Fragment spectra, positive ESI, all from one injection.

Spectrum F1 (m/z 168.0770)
**10-100%** 95.0605 [C5H7N2+ loss of C2H3NO2], 168.0771 [precursor], 124.0871 [C6H10N3+ loss of CO2]
Interpretation: Likely Spinacine, O=C(O)C1Cc2[nH]cnc2CN1 (C7H9N3O2, [M+H]+). Class: Carboxylic acids and derivatives. Eluted at 14 s.
Ranked candidates for C7H9N3O2 [M+H]+: Spinacine, O=C(O)C1Cc2[nH]cnc2CN1 (0.85) | none of these (0.15)

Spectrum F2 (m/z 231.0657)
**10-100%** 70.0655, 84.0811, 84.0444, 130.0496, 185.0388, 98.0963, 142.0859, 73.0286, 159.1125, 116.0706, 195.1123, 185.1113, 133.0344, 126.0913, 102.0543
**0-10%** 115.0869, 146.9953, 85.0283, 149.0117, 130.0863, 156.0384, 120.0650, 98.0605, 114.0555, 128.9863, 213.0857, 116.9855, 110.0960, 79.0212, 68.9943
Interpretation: Small ions: 126.0913 C7H12NO+, 116.0706 C5H10NO2+, 115.0869 C5H11N2O+, 114.0555 C5H8NO2+, 98.0963 C6H12N+, 98.0605 C5H8NO+, 85.0283 C4H5O2+, 84.0811 C5H10N+, 84.0444 C4H6NO+, 73.0286 C3H5O2+, 70.0655 C4H8N+. Eluted at 14 s.

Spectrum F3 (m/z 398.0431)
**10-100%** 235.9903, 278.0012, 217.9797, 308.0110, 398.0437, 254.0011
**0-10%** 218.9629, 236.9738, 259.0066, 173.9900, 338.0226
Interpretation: Mass differences fit C6H10O5 to 235.9903, C6H12O6 to 217.9797. Eluted at 17 s.

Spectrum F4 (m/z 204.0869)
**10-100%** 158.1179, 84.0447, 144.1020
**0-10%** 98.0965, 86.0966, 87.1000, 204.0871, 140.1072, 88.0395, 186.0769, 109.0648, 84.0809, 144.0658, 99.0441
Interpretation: Composition C8H14NO5+; not identified further. Much of the strong signal is not assigned to this ion. Eluted at 22 s.

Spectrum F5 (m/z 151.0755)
**10-100%** 107.0857 [C8H11+ loss of CO2], 123.0805, 109.1015, 109.0649 [C7H9O+ loss of C2H2O], 105.0702 [C8H9+ loss of CH2O2], 95.0856 [C7H11+ loss of C2O2], 128.0196, 81.0701 [C6H9+ loss of C3H2O2], 93.0701 [C7H9+ loss of C2H2O2]
**0-10%** 67.0547 [C5H7+ loss of C4H4O2], 123.1172, 133.1014, 151.0752 [precursor], 79.0546 [C6H7+ loss of C3H4O2], 59.0496 [C3H7O+ loss of C6H4O], 95.0491 [C6H7O+ loss of C3H4O], 91.0546 [C7H7+ loss of C2H4O2]
Interpretation: Composition C9H11O2+; not identified further. This scan alone may not settle the call. Eluted at 82 s.

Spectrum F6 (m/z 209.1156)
**10-100%** 209.1154 [precursor], 123.0805, 99.0440 [C5H7O2+], 149.0963 [C10H13O+ loss of H5NaO2], 177.0552, 151.1121 [C10H15O+ loss of H3NaO2], 109.0650 [C7H9O+], 151.0754, 125.0600 [C7H9O2+ loss of C3H9NaO], 93.0698 [C7H9+], 149.0603, 191.1069, 121.0648 [C8H9O+ loss of C2H9NaO2]
**0-10%** 71.0495 [C4H7O+], 163.1120, 121.1012 [C9H13+ loss of CH5NaO3], 151.0389, 145.1012, 107.0857 [C8H11+], 109.1013 [C8H13+], 131.0858 [C10H11+ loss of H7NaO3], 133.1013 [C10H13+ loss of H5NaO3], 119.0855 [C9H11+ loss of CH7NaO3], 95.0856 [C7H11+], 83.0497 [C5H7O+], 69.0702 [C5H9+], 118.9711, 55.0180 [C3H3O+]
Interpretation: Best ion formula, uncertain: C10H18NaO3+. This spectrum alone may not be enough to confirm it. Eluted at 89 s.

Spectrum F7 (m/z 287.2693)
**10-100%** 226.2170 [C14H28NO+ loss of C2H7NO], 93.0699 [C7H9+], 135.1171 [C10H15+], 287.2690 [precursor], 95.0857 [C7H11+], 269.2256, 107.0856 [C8H11+], 133.1011 [C10H13+], 109.1013 [C8H13+], 81.0701 [C6H9+], 121.1013 [C9H13+], 141.0912 [C8H13O2+], 161.1330, 147.1169 [C11H15+], 119.0862 [C9H11+], 213.1644, 149.1330 [C11H17+], 123.1169 [C9H15+], 153.1276 [C10H17O+], 141.0545, 145.1014 [C11H13+], 199.1484, 105.0700 [C8H9+], 270.2424 [C16H32NO2+ loss of NH3], 109.0651 [C7H9O+], 151.1119 [C10H15O+], 79.0545 [C6H7+], 217.0869
**0-10%** 185.1330, 71.0497 [C4H7O+], 187.1478, 159.1176, 245.1534, 157.1007, 97.0649 [C6H9O+], 231.1739
Interpretation: C16H35N2O2+; most likely C16H34N2O2 as [M+H]+. No structure assigned. This scan alone may not settle the call. Eluted at 250 s.
Ranked candidates for C16H34N2O2 [M+H]+: N-[2-(2-hydroxyethylamino)ethyl]dodecanamide, CCCCCCCCCCCC(=O)NCCNCCO (0.42) | none of these (0.58)

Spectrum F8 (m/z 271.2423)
**10-100%** 271.2423 [precursor], 230.2481, 95.0857 [C7H11+], 109.1012 [C8H13+], 121.1012 [C9H13+], 147.1169 [C11H15+], 133.1012 [C10H13+], 135.1172 [C10H15+], 107.0857 [C8H11+], 215.1792 [C16H23+ loss of C4H8], 81.0702 [C6H9+], 187.1486 [C14H19+ loss of C6H12], 149.1327 [C11H17+], 105.0700 [C8H9+], 201.1639 [C15H21+ loss of C5H10], 145.1013 [C11H13+], 159.1175 [C12H15+], 189.1639 [C14H21+ loss of C6H10], 161.1324 [C12H17+], 119.0857 [C9H11+], 93.0701 [C7H9+], 123.1169 [C9H15+], 69.0704 [C5H9+], 173.1326 [C13H17+ loss of C7H14]
**0-10%** 175.1484 [C13H19+ loss of C7H12], 163.1490 [C12H19+], 67.0548 [C5H7+], 131.0855 [C10H11+], 155.1065, 137.0958, 113.0598, 57.0701 [C4H9+], 229.1959 [C17H25+ loss of C3H6], 83.0854 [C6H11+], 127.0757, 71.0858 [C5H11+]
Interpretation: Composition C20H31+; not identified further. Eluted at 278 s.

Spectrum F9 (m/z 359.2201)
**10-100%** 125.0962 [C8H13O+], 217.1438 [C11H21O4+], 97.1013 [C7H13+], 107.0856 [C8H11+], 153.0911 [C9H13O2+], 135.0805 [C9H11O+], 189.1122 [C9H17O4+], 83.0858 [C6H11+], 171.1377 [C10H19O2+], 171.1020 [C9H15O3+], 55.0547 [C4H7+], 93.0701 [C7H9+]
**0-10%** 199.1328 [C11H19O3+], 143.1066 [C8H15O2+], 67.0546 [C5H7+], 79.0545 [C6H7+], 69.0339 [C4H5O+], 109.1013 [C8H13+], 81.0701 [C6H9+]
Interpretation: Best ion formula, uncertain: C20H32NaO4+. Another ion of the same compound would help confirm this. Eluted at 312 s.

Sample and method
Source: Homo sapiens
MS platform: Q Exactive
Material: skin swab
Project: Pharm vs Control Skin study
